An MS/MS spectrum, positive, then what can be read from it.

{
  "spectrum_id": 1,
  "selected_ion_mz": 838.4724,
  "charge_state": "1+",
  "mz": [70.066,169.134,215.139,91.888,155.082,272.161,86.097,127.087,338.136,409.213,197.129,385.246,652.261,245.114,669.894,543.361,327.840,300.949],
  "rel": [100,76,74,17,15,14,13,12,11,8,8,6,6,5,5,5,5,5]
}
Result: Ion formula probably C38H64N9O12+. This scan alone may not settle the call. Confidence 0.66. Retention time: 368 s.
Possible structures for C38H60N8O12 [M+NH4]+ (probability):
  CC(C)CC(NC(=O)C(NC(=O)C1CCCN1C(=O)C(CCC(=O)O)NC(=O)C1CCC(=O)N1)C(C)C)C(=O)NCC(=O)N1CCCC1C(=O)NC(C(=O)O)C(C)C (in silico) 14%
  other 86%
Peaks:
  70.066 C4H8N+
  86.097 C5H12N+
  127.087 C6H11N2O+
  155.082 C7H11N2O2+
  169.134 C9H17N2O+
  197.129 C10H17N2O2+
  215.139 C10H19N2O3+
  652.261 C27H38N7O12+ (loss of C11H26N2)

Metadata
Source: Bacteroides thetaiotaomicron
MS platform: Q Exactive
Preparation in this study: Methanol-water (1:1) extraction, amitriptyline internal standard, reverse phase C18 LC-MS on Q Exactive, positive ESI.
Treatment: none (BHI only)
Strain: VPI-5482
Setting: anaerobic
Extract: methanol-water (1:1)
Method: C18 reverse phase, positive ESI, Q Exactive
Time: 0 h
Dose: 50 uL
Material: culture supernatant
Medium: diluted BHI
Title: Bacteroides thetaiotaomicron
